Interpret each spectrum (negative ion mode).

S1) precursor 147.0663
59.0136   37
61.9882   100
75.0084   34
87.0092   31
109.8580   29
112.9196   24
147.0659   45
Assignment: Composition C6H11O4-; not identified further. The spectrum may be mixed. RT 1066 s. Collision energy 40.

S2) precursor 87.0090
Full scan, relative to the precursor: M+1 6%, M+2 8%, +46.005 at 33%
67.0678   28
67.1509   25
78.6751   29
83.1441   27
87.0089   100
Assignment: Composition C3H3O3-; not identified further. This scan alone may not settle the call. Some main peaks are unassigned, so the spectrum may be mixed. RT 1076 s. Collision energy 40.

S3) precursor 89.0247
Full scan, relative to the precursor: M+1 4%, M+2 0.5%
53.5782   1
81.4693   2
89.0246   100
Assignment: Composition C3H5O3-; not identified further. This scan alone may not settle the call. RT 1082 s. Collision energy 40.

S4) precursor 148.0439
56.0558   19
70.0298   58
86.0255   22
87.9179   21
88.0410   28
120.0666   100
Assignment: Composition C5H10NO2S-; not identified further. Some main peaks are unassigned, so the spectrum may be mixed. The spectrum may be mixed. RT 1082 s. Collision energy 40.

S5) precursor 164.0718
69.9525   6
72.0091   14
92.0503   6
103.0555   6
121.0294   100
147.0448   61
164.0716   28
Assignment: Fragments: 147.0448 C9H7O2-, 121.0294 C7H5O2-, 72.0091 C2H2NO2-. [M-H]- of C9H11NO2; best candidate, uncertain: Phenylalanine, NC(Cc1ccccc1)C(=O)O. (p = 0.54). RT 1086 s. Collision energy 40.
Candidates for C9H11NO2 [M-H]-, with the chance of each: 0.54 Phenylalanine, NC(Cc1ccccc1)C(=O)O; 0.46 something else

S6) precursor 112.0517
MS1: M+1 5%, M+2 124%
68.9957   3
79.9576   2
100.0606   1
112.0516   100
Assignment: Tentative composition C4H6N3O-. RT 1088 s. Collision energy 40.

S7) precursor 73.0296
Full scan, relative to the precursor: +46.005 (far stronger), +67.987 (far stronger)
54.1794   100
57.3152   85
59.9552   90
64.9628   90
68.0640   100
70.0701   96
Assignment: Tentative composition C3H5O2-. Some main peaks are unassigned, so the spectrum may be mixed. RT 1090 s. Collision energy 40.

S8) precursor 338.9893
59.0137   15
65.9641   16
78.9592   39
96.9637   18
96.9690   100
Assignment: Reads as inorganic or metal-containing ion. (p = 0.65). RT 1090 s. Collision energy 40.

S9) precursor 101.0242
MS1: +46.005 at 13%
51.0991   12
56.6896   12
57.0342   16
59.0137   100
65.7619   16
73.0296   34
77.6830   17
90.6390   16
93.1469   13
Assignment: Composition C4H5O3-; not identified further. (p = 1.00). RT 1092 s. Collision energy 40.

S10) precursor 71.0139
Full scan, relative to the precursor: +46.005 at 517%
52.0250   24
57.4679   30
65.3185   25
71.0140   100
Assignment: Composition C3H3O2-; not identified further. This ion alone may not settle the call. RT 1092 s. Collision energy 40.

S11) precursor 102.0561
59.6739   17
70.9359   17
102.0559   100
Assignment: Composition C4H8NO2-; not identified further. This scan alone may not settle the call. The spectrum may be mixed. RT 1094 s. Collision energy 40.

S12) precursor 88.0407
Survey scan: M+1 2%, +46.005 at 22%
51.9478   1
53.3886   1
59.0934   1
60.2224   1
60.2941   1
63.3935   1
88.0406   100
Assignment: Tentative composition C3H6NO2-. May be an in-source fragment. RT 1096 s. Collision energy 40.

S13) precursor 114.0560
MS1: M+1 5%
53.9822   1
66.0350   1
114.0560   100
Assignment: Ion C5H8NO2-, likely [M-H]- of C5H9NO2; structure open. This scan alone may not settle the call. (p = 0.82). RT 1098 s. Collision energy 40.

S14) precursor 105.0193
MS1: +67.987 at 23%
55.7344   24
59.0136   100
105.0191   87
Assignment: Composition C3H5O4-; not identified further. This scan alone may not settle the call. (p = 0.98). RT 1102 s. Collision energy 40.

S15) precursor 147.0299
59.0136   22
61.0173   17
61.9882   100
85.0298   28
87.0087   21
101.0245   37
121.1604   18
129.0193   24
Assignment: Assigned ions: 129.0193 C5H5O4-, 101.0245 C4H5O3-, 85.0298 C4H5O2-, 59.0136 C2H3O2-. Composition C5H7O5-; not identified further. The spectrum may be mixed. RT 1106 s. Collision energy 40.

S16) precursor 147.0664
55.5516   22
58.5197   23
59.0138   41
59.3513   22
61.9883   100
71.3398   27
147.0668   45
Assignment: Composition C6H11O4-; not identified further. Some main peaks are unassigned, so the spectrum may be mixed. RT 1110 s. Collision energy 40.

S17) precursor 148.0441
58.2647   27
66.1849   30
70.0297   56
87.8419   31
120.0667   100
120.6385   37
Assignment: Composition C5H10NO2S-; not identified further. This scan alone may not settle the call. Some main peaks are unassigned, so the spectrum may be mixed. RT 1114 s. Collision energy 40.

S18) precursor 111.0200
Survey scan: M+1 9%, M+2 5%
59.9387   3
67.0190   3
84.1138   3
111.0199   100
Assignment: Ion C4H3N2O2-, likely [M-H]- of C4H4N2O2; structure open. RT 1126 s. Collision energy 40.

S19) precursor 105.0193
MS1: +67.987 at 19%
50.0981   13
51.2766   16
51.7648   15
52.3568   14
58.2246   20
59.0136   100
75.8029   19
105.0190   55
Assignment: Composition C3H5O4-; not identified further. This scan alone may not settle the call. (p = 0.98). RT 1126 s. Collision energy 40.

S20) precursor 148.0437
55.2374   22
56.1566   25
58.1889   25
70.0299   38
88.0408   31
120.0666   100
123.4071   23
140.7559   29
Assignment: Assigned ions: 88.0408 C3H6NO2-, 70.0299 C3H4NO-. Composition C5H10NO2S-; not identified further. Some main peaks are unassigned, so the spectrum may be mixed. RT 1128 s. Collision energy 40.

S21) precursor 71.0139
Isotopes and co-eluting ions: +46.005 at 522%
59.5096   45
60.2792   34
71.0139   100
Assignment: Composition C3H3O2-; not identified further. This ion alone may not settle the call. RT 1128 s. Collision energy 40.

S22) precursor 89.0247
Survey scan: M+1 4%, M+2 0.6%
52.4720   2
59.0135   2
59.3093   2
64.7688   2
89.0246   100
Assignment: Composition C3H5O3-; not identified further. This scan alone may not settle the call. RT 1130 s. Collision energy 40.

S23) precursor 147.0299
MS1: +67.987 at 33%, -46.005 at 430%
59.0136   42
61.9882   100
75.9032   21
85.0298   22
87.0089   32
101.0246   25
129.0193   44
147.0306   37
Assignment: Composition C5H7O5-; not identified further. (p = 1.00). RT 1130 s. Collision energy 40.

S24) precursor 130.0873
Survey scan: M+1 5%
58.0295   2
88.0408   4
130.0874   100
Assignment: Composition C6H12NO2-; not identified further. This scan alone may not settle the call. (p = 0.98). RT 1134 s. Collision energy 40.

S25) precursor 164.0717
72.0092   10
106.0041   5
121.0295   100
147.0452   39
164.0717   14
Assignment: [M-H]- of C9H11NO2; best candidate, uncertain: Phenylalanine, NC(Cc1ccccc1)C(=O)O. (p = 0.54). RT 1134 s. Collision energy 40.
Candidates for C9H11NO2 [M-H]-, with the chance of each: 0.54 Phenylalanine, NC(Cc1ccccc1)C(=O)O; 0.46 something else

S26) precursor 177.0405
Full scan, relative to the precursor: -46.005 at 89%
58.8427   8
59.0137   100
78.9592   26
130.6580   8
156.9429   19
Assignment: Tentative composition C6H9O6-. (p = 0.56). RT 1134 s. Collision energy 40.

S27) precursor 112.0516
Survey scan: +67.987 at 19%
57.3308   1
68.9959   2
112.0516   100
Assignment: Tentative composition C4H6N3O-. This scan alone may not settle the call. RT 1136 s. Collision energy 40.

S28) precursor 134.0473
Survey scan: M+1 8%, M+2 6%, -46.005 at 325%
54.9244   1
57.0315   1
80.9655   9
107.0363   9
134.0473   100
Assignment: Tentative composition C5H4N5-. RT 1136 s. Collision energy 40.

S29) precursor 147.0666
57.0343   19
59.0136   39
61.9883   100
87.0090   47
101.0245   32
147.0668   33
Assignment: Tentative composition C6H11O4-. (p = 0.62) The spectrum may be mixed. RT 1136 s. Collision energy 40.

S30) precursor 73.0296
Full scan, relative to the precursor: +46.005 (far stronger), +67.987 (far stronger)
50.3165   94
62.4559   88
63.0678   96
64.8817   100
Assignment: Tentative composition C3H5O2-. May be an in-source fragment. Some main peaks are unassigned, so the spectrum may be mixed. RT 1138 s. Collision energy 40.

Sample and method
Organism: Homo sapiens
MS platform: Thermo Q Exactive Plus Orbitrap
Clinical group: glioblastoma
Material: peripheral blood myeloid cells
Run details: treatment: PBMC; chromatography: HILIC; Water''s Xbridge amide (100 x 3mm, 3.5 um)
Title: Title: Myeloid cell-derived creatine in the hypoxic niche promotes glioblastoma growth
